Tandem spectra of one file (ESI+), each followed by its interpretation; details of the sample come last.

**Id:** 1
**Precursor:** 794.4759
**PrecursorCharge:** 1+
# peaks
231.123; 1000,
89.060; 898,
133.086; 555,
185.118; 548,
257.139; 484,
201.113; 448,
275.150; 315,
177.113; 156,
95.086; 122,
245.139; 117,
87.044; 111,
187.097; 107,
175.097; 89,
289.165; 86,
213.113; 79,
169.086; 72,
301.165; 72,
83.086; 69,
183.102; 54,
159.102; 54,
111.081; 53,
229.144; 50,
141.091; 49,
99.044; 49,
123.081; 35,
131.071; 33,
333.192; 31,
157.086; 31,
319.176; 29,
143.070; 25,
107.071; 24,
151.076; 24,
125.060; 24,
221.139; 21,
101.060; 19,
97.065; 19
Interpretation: Ion C35H72NO18+, likely [M+NH4]+ of C35H68O18; structure open. This scan alone may not settle the call. Elutes at 6.1 min.
Assigned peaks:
  83.086 C6H11+
  87.044 C4H7O2+
  89.060 C4H9O2+
  95.086 C7H11+
  99.044 C5H7O2+
  111.081 C7H11O+
  141.091 C8H13O2+
  159.102 C8H15O3+
  169.086 C9H13O3+
  175.097 C8H15O4+
  183.102 C10H15O3+
  185.118 C10H17O3+
  187.097 C9H15O4+
  201.113 C10H17O4+
  213.113 C11H17O4+
  229.144 C12H21O4+
  231.123 C11H19O5+
  245.139 C12H21O5+
  257.139 C13H21O5+
  275.150 C13H23O6+
  289.165 C14H25O6+
  301.165 C15H25O6+

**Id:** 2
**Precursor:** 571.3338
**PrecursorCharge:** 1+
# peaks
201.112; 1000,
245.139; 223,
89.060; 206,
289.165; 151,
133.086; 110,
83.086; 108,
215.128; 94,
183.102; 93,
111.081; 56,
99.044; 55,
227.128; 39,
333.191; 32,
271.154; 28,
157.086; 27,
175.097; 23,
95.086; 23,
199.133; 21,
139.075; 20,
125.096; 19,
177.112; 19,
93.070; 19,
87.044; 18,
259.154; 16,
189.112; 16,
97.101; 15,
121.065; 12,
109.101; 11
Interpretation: Ion C26H51O13+, likely [M+H]+ of C26H50O13; structure open. Class: Organooxygen compounds. Elutes at 6.2 min.
Assigned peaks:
  83.086 C6H11+
  89.060 C4H9O2+
  99.044 C5H7O2+
  111.081 C7H11O+
  183.102 C10H15O3+
  201.112 C10H17O4+
  215.128 C11H19O4+
  245.139 C12H21O5+
  289.165 C14H25O6+

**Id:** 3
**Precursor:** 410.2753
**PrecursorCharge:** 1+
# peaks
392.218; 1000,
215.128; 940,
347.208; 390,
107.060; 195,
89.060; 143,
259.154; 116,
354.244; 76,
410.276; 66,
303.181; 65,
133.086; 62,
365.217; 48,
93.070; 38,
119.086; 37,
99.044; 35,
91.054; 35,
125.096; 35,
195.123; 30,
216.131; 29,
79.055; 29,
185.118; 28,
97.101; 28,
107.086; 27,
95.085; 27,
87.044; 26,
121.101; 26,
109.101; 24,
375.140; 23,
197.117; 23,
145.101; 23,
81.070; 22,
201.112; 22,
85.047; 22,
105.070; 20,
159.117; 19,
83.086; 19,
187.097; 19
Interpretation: Ion C19H40NO8+, likely [M+NH4]+ of C19H36O8; structure open. Elutes at 6.2 min.
Assigned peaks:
  89.060 C4H9O2+
  215.128 C11H19O4+
  347.208 C17H31O7+
  365.217 C17H33O8+
  410.276 C19H40NO8+ (precursor)

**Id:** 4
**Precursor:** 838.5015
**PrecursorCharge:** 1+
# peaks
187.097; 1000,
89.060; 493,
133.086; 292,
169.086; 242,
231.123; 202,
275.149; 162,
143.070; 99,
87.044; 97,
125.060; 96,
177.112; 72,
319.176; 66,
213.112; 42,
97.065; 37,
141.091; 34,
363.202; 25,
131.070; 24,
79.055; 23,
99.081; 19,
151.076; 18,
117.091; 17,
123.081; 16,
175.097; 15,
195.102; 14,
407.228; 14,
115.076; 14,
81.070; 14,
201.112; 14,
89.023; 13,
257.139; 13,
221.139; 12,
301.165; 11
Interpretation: Ion C37H76NO19+, likely [M+NH4]+ of C37H72O19; structure open. Elutes at 6.2 min.
Assigned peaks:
  87.044 C4H7O2+
  89.060 C4H9O2+
  125.060 C7H9O2+
  143.070 C7H11O3+
  169.086 C9H13O3+
  187.097 C9H15O4+
  213.112 C11H17O4+
  231.123 C11H19O5+
  275.149 C13H23O6+
  319.176 C15H27O7+

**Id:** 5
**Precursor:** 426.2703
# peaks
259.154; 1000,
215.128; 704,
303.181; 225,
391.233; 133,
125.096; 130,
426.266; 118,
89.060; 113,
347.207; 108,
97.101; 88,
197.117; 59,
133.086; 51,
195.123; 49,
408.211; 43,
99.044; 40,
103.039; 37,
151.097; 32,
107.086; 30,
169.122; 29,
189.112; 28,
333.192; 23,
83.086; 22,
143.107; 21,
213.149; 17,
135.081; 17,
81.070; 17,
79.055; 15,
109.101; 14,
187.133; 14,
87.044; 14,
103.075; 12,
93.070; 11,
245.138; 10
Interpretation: Ion C19H40NO9+, likely [M+NH4]+ of C19H36O9; structure open. Elutes at 6.3 min.

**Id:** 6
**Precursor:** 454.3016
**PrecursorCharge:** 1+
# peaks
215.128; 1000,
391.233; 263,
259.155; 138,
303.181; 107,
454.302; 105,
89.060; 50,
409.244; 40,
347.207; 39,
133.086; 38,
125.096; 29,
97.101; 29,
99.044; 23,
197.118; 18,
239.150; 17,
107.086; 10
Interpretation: Ion C21H44NO9+, likely [M+NH4]+ of C21H40O9; structure open. Elutes at 6.3 min.
Assigned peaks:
  89.060 C4H9O2+
  215.128 C11H19O4+
  391.233 C19H35O8+
  409.244 C19H37O9+
  454.302 C21H44NO9+ (precursor)

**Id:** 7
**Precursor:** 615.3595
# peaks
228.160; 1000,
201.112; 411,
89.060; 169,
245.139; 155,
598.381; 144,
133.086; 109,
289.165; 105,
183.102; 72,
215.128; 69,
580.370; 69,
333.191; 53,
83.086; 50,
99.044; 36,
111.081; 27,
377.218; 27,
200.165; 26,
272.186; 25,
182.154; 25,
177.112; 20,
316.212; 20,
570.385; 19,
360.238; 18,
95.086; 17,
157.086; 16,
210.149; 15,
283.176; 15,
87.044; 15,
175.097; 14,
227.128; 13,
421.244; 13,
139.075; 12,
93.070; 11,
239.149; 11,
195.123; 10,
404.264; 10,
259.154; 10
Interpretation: Best ion formula, uncertain: C28H55O14+. This scan alone may not settle the call. Some main peaks are unassigned, so the spectrum may be mixed. Elutes at 6.4 min.

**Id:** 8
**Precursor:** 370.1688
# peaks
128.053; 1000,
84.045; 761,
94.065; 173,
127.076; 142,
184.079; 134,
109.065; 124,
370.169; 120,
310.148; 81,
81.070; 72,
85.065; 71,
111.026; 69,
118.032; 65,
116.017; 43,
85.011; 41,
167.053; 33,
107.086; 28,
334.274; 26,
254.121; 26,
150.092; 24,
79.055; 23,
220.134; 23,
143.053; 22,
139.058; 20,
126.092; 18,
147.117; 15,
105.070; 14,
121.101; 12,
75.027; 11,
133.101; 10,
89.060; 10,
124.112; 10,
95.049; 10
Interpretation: Ion C18H28NO5S+, likely [M+H]+ of C18H27NO5S; structure open. Elutes at 6.4 min.
Assigned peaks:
  81.070 C6H9+
  84.045 C4H6NO+
  85.011 C4H5S+
  85.065 C5H9O+
  94.065 C6H8N+
  109.065 C7H9O+
  111.026 C6H7S+
  116.017 C4H6NOS+
  118.032 C4H8NOS+
  127.076 C7H11O2+
  128.053 C6H10NS+
  184.079 C9H14NOS+
  310.148 C16H24NO3S+
  370.169 C18H28NO5S+ (precursor)

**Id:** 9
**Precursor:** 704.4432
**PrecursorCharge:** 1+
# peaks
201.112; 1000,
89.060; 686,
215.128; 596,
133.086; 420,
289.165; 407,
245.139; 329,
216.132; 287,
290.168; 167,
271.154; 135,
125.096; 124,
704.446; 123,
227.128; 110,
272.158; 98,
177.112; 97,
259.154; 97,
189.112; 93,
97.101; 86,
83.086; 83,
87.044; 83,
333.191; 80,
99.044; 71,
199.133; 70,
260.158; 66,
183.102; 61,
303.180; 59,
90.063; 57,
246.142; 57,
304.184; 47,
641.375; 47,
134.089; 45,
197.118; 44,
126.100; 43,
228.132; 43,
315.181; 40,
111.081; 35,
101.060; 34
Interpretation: Best ion formula, uncertain: C32H66NO15+. This spectrum alone may not be enough to confirm it. Elutes at 6.4 min.
Assigned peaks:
  83.086 C6H11+
  87.044 C4H7O2+
  89.060 C4H9O2+
  97.101 C7H13+
  99.044 C5H7O2+
  125.096 C8H13O+
  183.102 C10H15O3+
  189.112 C9H17O4+
  197.118 C11H17O3+
  199.133 C11H19O3+
  201.112 C10H17O4+
  215.128 C11H19O4+
  227.128 C12H19O4+
  245.139 C12H21O5+
  259.154 C13H23O5+
  271.154 C14H23O5+
  289.165 C14H25O6+
  303.180 C15H27O6+
  333.191 C16H29O7+
  641.375 C30H57O14+
  704.446 C32H66NO15+ (precursor)

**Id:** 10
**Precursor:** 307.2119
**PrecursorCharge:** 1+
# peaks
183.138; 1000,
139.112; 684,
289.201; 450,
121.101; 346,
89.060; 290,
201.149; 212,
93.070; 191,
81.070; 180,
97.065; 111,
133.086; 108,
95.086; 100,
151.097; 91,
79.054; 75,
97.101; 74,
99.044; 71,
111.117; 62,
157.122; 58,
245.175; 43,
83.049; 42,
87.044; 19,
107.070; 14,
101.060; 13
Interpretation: Ion C15H31O6+, likely [M+H]+ of C15H30O6; structure open. Class: Fatty Acyls. Elutes at 6.4 min.
Assigned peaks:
  79.054 C6H7+
  81.070 C6H9+
  83.049 C5H7O+
  89.060 C4H9O2+
  93.070 C7H9+
  95.086 C7H11+
  97.065 C6H9O+
  97.101 C7H13+
  99.044 C5H7O2+
  111.117 C8H15+
  121.101 C9H13+
  139.112 C9H15O+
  151.097 C6H15O4+
  157.122 C9H17O2+
  201.149 C11H21O3+
  245.175 C13H25O4+
  289.201 C15H29O5+

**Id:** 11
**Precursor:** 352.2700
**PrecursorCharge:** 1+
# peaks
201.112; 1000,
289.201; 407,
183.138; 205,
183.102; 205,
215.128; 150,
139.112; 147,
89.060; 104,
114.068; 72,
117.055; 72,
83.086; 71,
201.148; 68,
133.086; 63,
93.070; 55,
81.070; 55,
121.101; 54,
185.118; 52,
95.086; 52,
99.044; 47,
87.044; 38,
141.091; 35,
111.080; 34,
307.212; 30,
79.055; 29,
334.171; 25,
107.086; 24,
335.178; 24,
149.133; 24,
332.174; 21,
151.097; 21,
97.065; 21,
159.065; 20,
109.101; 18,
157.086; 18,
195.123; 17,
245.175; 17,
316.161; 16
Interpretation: The ion is C17H38NO6+. This scan alone may not settle the call. Some main peaks are unassigned, so the spectrum may be mixed. Elutes at 6.4 min.

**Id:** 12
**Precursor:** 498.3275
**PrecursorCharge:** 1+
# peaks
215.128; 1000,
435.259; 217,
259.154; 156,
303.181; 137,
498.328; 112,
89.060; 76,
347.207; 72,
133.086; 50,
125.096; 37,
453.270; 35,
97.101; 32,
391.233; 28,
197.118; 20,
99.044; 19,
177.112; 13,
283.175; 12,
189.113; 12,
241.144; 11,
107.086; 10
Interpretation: Ion C23H48NO10+, likely [M+NH4]+ of C23H44O10; structure open. Elutes at 6.5 min.
Assigned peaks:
  89.060 C4H9O2+
  215.128 C11H19O4+
  259.154 C13H23O5+
  435.259 C21H39O9+
  498.328 C23H48NO10+ (precursor)

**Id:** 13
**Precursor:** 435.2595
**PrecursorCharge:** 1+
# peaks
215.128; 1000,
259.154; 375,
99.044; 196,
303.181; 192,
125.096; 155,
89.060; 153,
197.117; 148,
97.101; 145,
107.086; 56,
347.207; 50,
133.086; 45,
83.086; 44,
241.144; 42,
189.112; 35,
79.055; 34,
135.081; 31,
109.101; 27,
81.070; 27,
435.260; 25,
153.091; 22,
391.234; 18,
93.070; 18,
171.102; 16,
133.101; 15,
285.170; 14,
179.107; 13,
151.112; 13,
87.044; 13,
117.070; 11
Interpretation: Ion C21H39O9+, likely [M+H]+ of C21H38O9; structure open. Elutes at 6.5 min.
Structure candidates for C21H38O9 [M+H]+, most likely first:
  0.17 O=C1CCCCCCCC(=O)OCCOCCOCCOCCOCCOCCO1 (in silico)
  0.83 not listed
Assigned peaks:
  83.086 C6H11+
  89.060 C4H9O2+
  97.101 C7H13+
  99.044 C5H7O2+
  107.086 C8H11+
  125.096 C8H13O+
  197.117 C11H17O3+
  215.128 C11H19O4+
  241.144 C13H21O4+
  259.154 C13H23O5+
  303.181 C15H27O6+
  347.207 C17H31O7+
  435.260 C21H39O9+ (precursor)

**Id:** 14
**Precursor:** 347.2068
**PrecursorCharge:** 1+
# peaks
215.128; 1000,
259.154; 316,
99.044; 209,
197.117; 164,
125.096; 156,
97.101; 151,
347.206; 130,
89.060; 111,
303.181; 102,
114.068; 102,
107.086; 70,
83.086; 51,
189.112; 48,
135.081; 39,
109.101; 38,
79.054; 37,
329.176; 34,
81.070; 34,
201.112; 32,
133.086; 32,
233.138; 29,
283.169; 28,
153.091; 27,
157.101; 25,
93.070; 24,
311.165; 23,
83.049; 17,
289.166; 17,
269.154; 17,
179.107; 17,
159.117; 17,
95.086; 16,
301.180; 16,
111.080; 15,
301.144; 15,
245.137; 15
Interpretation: [M+H]+ of C17H30O7; a weak lead is 1,4,7,10,13-pentaoxacyclodocosane-14,22-dione, O=C1CCCCCCCC(=O)OCCOCCOCCOCCO1 or something close to it. Elutes at 6.5 min.
Structure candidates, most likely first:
  0.22 1,4,7,10,13-pentaoxacyclodocosane-14,22-dione, O=C1CCCCCCCC(=O)OCCOCCOCCOCCO1 as [M+H]+
  0.06 bis[2-(2-hydroxyethoxy)ethyl] nonanedioate, O=C(CCCCCCCC(=O)OCCOCCO)OCCOCCO as [M+H-H2O]+
  0.72 not listed
Assigned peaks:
  83.086 C6H11+
  89.060 C4H9O2+
  97.101 C7H13+
  99.044 C5H7O2+
  107.086 C8H11+
  125.096 C8H13O+
  189.112 C9H17O4+
  197.117 C11H17O3+
  215.128 C11H19O4+
  259.154 C13H23O5+
  303.181 C15H27O6+
  347.206 C17H31O7+ (precursor)

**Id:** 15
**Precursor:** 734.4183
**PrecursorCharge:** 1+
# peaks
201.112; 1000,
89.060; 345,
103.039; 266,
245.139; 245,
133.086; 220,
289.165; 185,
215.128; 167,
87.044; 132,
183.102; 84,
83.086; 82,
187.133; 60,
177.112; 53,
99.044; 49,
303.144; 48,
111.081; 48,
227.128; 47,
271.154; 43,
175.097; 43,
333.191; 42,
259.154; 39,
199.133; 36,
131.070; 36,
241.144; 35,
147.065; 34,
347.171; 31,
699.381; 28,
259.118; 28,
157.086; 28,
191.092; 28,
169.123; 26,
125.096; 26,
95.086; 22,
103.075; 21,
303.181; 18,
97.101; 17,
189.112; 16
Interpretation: Candidate ion formulas, none certain: C32H64NO17+ (score 0.68, explains 100%). The first would be C32H60O17 as [M+NH4]+. If C32H64NO17+: main product ions: 333.191 C16H29O7+, 303.144 C14H23O7+, 289.165 C14H25O6+, 271.154 C14H23O5+, 245.139 C12H21O5+, 227.128 C12H19O4+, 215.128 C11H19O4+, 201.112 C10H17O4+, 187.133 C10H19O3+, 183.102 C10H15O3+, 175.097 C8H15O4+, 111.081 C7H11O+, 103.039 C4H7O3+, 99.044 C5H7O2+, 89.060 C4H9O2+, 87.044 C4H7O2+, 83.086 C6H11+. Elutes at 6.5 min.

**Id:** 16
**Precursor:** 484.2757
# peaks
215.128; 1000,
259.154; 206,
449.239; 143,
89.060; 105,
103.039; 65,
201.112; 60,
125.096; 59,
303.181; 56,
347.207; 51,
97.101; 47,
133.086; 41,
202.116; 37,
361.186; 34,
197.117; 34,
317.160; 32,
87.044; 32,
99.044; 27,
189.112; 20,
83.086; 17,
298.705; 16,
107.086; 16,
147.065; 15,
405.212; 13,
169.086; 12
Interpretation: Ion C21H42NO11+, likely [M+NH4]+ of C21H38O11; structure open. Class: Carboxylic acids and derivatives. Elutes at 6.5 min.
Structure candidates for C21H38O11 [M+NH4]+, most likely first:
  0.12 O=C(O)CCCCCCCC(=O)OCCOCCOCCOCCOCCOCC(=O)O (in silico)
  0.88 not listed
Assigned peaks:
  89.060 C4H9O2+
  97.101 C7H13+
  103.039 C4H7O3+
  125.096 C8H13O+
  201.112 C10H17O4+
  215.128 C11H19O4+
  259.154 C13H23O5+
  303.181 C15H27O6+
  347.207 C17H31O7+
  449.239 C21H37O10+

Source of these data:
Source given for the study: environmental samples
MS platform: Q Exactive
Preparation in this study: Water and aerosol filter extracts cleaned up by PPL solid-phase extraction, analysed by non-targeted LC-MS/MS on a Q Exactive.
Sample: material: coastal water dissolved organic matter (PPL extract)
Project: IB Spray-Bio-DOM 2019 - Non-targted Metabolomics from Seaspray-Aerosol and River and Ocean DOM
